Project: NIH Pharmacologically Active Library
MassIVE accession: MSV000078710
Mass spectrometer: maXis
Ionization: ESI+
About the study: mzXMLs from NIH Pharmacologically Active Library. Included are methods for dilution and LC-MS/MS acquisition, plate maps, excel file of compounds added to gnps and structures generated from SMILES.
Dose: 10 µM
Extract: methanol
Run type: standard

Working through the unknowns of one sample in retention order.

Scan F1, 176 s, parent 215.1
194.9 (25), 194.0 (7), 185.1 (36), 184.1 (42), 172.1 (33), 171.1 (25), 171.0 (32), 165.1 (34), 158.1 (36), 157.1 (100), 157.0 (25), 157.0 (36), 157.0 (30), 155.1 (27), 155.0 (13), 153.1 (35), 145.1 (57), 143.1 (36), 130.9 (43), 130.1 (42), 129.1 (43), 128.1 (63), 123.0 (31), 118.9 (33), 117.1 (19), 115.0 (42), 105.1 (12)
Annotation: Tentative composition C15H19O+. This scan alone may not settle the call.

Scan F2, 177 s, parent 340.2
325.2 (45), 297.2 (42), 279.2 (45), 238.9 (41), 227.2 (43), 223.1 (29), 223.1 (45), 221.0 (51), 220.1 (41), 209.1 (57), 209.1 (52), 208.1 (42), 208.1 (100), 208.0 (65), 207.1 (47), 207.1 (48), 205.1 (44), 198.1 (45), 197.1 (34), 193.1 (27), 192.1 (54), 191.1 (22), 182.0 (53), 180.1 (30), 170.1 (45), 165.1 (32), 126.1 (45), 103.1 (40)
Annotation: Tentatively Methylergonovine, CCC(CO)NC(=O)C1C=C2c3cccc4[nH]cc(c34)CC2N(C)C1 (C20H25N3O2, [M+H]+). Likely class: Ergoline and derivatives. Estimated probability 0.56.
Chance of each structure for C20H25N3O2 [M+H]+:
- Methylergonovine, CCC(CO)NC(=O)C1C=C2c3cccc4[nH]cc(c34)CC2N(C)C1, p=0.56
- Lysergic acid ethyl-2-hydroxyethylamide, CCN(CCO)C(=O)C1C=C2c3cccc4[nH]cc(c34)CC2N(C)C1, p=0.07
- CCC(CO)NC(=O)C1C=C2c3cccc4c3C(C=N4)CC2N(C)C1, p=0.04
- something else, p=0.33

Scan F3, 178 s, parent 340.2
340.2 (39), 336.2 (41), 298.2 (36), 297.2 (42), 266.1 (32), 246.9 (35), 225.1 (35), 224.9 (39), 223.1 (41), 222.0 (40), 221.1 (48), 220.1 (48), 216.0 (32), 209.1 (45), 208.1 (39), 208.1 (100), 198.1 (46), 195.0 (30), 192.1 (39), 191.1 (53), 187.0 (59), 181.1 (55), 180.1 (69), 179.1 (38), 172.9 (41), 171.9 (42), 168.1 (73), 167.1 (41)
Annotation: Tentatively Methylergonovine, CCC(CO)NC(=O)C1C=C2c3cccc4[nH]cc(c34)CC2N(C)C1 (C20H25N3O2, [M+H]+).

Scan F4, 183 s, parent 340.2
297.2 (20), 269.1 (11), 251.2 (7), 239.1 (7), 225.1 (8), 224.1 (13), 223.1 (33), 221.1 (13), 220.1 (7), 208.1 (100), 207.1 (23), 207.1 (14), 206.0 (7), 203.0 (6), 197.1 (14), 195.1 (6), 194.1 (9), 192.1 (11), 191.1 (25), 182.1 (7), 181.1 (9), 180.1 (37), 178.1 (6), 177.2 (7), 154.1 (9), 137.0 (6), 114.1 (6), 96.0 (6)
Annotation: Tentatively Methylergonovine, CCC(CO)NC(=O)C1C=C2c3cccc4[nH]cc(c34)CC2N(C)C1 (C20H25N3O2, [M+H]+). Likely class: Ergoline and derivatives. Estimated probability 0.56.
Chance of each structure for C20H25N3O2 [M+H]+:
- Methylergonovine, CCC(CO)NC(=O)C1C=C2c3cccc4[nH]cc(c34)CC2N(C)C1, p=0.56
- Lysergic acid ethyl-2-hydroxyethylamide, CCN(CCO)C(=O)C1C=C2c3cccc4[nH]cc(c34)CC2N(C)C1, p=0.03
- something else, p=0.41

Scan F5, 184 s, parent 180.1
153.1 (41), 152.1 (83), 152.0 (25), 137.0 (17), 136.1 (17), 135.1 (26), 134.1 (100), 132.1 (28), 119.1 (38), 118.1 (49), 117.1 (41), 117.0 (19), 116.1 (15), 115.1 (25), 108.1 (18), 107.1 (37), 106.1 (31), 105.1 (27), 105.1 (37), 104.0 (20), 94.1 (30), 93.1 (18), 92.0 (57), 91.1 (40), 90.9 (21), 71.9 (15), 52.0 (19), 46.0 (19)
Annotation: C10H14NO2+; most likely C10H13NO2 as [M+H]+. No structure assigned. Likely class: Pyridines and derivatives. Estimated probability 0.90.
Chance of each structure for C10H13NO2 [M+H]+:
- fusaric acid, CCCCc1ccc(C(=O)O)nc1, p=0.26
- something else, p=0.74

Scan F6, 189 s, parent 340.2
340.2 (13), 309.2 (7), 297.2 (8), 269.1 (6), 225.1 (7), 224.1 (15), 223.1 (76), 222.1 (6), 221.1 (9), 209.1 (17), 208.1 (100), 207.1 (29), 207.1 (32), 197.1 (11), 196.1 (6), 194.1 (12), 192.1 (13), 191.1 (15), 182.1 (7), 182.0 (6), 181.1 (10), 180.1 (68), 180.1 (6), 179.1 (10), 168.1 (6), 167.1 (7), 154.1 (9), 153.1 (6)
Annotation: Tentatively Methylergonovine, CCC(CO)NC(=O)C1C=C2c3cccc4[nH]cc(c34)CC2N(C)C1 (C20H25N3O2, [M+H]+). Likely class: Ergoline and derivatives. Estimated probability 0.57.
Chance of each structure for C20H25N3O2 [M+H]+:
- Methylergonovine, CCC(CO)NC(=O)C1C=C2c3cccc4[nH]cc(c34)CC2N(C)C1, p=0.57
- Propisergide, CC(CO)NC(=O)C1C=C2c3cccc4c3c(cn4C)CC2N(C)C1, p=0.05
- something else, p=0.38

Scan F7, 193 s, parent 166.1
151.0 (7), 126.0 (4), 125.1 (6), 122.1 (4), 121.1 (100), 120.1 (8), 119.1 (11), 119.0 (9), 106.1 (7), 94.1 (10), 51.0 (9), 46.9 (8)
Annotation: Likely N',N'-dimethyl-N-pyridin-2-ylethane-1,2-diamine, CN(C)CCNc1ccccn1 (C9H15N3, [M+H]+). Estimated probability 0.71.
Chance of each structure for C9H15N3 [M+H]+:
- N',N'-dimethyl-N-pyridin-2-ylethane-1,2-diamine, CN(C)CCNc1ccccn1, p=0.71
- something else, p=0.29

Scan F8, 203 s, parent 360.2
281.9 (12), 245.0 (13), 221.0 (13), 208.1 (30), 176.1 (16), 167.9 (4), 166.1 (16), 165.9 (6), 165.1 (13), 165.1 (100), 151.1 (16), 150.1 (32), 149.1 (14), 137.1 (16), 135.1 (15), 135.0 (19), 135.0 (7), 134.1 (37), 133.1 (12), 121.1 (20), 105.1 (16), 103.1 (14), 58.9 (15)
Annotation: The ion is C21H30NO4+.

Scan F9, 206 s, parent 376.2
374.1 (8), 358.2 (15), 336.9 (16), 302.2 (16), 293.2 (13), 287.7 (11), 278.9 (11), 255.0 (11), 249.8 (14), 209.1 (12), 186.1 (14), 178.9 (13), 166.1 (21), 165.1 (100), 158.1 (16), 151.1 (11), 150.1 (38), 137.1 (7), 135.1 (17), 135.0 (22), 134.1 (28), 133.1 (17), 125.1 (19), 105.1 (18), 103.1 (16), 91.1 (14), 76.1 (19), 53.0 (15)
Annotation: C21H30NO5+; most likely C21H29NO5 as [M+H]+. No structure assigned.

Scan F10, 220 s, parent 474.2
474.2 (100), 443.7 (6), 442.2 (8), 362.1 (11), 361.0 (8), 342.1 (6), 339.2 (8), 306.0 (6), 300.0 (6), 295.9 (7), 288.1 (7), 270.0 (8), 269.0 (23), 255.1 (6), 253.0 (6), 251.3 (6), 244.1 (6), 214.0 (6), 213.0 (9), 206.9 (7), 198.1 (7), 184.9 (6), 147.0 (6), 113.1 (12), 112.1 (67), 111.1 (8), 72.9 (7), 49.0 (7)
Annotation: Tentatively raloxifene, O=C(c1ccc(OCCN2CCCCC2)cc1)c1c(-c2ccc(O)cc2)sc2cc(O)ccc12 (C28H27NO4S, [M+H]+). Likely class: Organooxygen compounds. Estimated probability 0.56.
Chance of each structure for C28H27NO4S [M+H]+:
- raloxifene, O=C(c1ccc(OCCN2CCCCC2)cc1)c1c(-c2ccc(O)cc2)sc2cc(O)ccc12, p=0.56
- CC(COc1ccc(C(=O)c2c(-c3ccc(O)cc3)sc3cc(O)ccc23)cc1)N1CCCC1, p=0.05
- O=C(c1ccc(OCCN2CCCCC2)cc1)c1c(-c2ccc(O)cc2)sc2cccc(O)c12, p=0.03
- something else, p=0.36

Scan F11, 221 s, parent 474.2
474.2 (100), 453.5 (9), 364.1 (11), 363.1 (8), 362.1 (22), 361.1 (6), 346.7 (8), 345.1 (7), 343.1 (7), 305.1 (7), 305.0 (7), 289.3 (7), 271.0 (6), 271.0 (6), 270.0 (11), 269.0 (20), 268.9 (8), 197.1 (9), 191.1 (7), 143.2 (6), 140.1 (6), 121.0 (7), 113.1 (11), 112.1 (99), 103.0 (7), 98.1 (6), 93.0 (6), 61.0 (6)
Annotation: Tentatively raloxifene, O=C(c1ccc(OCCN2CCCCC2)cc1)c1c(-c2ccc(O)cc2)sc2cc(O)ccc12 (C28H27NO4S, [M+H]+). Likely class: Organooxygen compounds. Estimated probability 0.56.
Chance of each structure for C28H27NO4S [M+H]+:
- raloxifene, O=C(c1ccc(OCCN2CCCCC2)cc1)c1c(-c2ccc(O)cc2)sc2cc(O)ccc12, p=0.56
- something else, p=0.44

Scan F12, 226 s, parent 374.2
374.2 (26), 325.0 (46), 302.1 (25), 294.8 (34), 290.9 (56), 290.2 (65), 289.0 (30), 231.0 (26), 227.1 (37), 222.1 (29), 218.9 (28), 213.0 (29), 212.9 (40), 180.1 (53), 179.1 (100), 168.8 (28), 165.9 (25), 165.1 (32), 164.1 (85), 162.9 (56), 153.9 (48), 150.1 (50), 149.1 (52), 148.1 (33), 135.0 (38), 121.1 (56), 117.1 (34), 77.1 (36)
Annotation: Tentative composition C22H32NO4+.

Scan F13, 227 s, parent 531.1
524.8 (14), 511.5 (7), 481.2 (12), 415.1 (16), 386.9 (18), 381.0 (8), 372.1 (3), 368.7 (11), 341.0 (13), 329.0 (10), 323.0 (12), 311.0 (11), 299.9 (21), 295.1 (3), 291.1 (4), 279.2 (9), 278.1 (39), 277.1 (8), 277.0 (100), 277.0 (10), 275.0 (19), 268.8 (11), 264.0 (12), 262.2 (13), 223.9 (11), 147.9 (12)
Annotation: The ion is C30H20NaO8+. This scan alone may not settle the call.

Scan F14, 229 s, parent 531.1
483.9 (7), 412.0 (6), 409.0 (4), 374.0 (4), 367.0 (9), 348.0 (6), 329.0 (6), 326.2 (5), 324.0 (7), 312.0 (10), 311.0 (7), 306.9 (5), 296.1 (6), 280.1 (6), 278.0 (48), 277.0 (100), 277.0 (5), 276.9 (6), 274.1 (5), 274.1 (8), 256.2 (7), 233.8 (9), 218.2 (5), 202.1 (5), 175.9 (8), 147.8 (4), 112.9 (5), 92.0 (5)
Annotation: The ion is C30H20NaO8+. This scan alone may not settle the call. Estimated probability 0.97.

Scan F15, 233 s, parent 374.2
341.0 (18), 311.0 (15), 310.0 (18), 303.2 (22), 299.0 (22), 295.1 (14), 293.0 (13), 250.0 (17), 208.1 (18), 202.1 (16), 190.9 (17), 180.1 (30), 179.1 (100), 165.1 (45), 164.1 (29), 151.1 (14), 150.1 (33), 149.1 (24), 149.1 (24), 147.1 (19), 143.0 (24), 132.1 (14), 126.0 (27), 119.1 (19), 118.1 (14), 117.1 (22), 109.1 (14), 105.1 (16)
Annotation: Tentative composition C22H32NO4+.

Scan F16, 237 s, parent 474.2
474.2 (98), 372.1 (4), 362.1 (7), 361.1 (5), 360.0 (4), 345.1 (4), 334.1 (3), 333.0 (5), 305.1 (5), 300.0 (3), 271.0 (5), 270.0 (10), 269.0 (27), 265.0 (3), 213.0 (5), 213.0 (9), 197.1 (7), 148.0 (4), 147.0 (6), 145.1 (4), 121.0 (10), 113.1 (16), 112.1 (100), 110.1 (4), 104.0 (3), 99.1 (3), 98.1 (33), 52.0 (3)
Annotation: Likely raloxifene, O=C(c1ccc(OCCN2CCCCC2)cc1)c1c(-c2ccc(O)cc2)sc2cc(O)ccc12 or a close isomer (C28H27NO4S, [M+H]+). This scan alone may not settle the call. Estimated probability 0.75.
Chance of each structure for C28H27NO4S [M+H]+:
- raloxifene, O=C(c1ccc(OCCN2CCCCC2)cc1)c1c(-c2ccc(O)cc2)sc2cc(O)ccc12, p=0.41
- CC(COc1ccc(C(=O)c2c(-c3ccc(O)cc3)sc3cc(O)ccc23)cc1)N1CCCC1, p=0.04
- O=C(c1ccc(OCCN2CCCCC2)cc1)c1c(-c2ccc(O)cc2)sc2cccc(O)c12, p=0.03
- something else, p=0.52

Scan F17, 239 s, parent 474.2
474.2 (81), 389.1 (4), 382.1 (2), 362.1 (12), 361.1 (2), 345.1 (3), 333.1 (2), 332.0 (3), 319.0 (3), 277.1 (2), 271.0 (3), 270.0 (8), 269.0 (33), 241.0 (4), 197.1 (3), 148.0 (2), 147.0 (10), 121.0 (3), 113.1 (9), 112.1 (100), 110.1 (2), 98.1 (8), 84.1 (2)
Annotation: Likely raloxifene, O=C(c1ccc(OCCN2CCCCC2)cc1)c1c(-c2ccc(O)cc2)sc2cc(O)ccc12 (C28H27NO4S, [M+H]+). Estimated probability 0.79.
Chance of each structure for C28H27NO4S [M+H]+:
- raloxifene, O=C(c1ccc(OCCN2CCCCC2)cc1)c1c(-c2ccc(O)cc2)sc2cc(O)ccc12, p=0.79
- O=C(c1ccc(OCCN2CCCCC2)cc1)c1c(O)ccc2cc(-c3ccc(O)cc3)sc12, p=0.03
- something else, p=0.18

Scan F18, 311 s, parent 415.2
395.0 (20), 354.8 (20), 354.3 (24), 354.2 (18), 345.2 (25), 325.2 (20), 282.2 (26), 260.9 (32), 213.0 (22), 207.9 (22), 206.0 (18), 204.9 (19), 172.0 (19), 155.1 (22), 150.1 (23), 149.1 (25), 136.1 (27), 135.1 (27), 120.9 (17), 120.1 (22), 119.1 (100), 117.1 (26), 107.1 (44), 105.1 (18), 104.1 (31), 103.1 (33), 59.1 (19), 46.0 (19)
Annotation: Tentative composition C24H31O6+.

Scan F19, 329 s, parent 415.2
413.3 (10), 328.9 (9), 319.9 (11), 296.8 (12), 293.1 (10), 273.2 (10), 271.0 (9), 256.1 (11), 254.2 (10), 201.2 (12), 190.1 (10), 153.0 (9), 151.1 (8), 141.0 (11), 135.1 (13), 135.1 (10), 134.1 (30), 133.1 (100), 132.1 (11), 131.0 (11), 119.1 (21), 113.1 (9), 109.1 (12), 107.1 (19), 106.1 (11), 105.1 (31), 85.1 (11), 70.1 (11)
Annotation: Tentative composition C24H31O6+. This scan alone may not settle the call. Estimated probability 0.82.
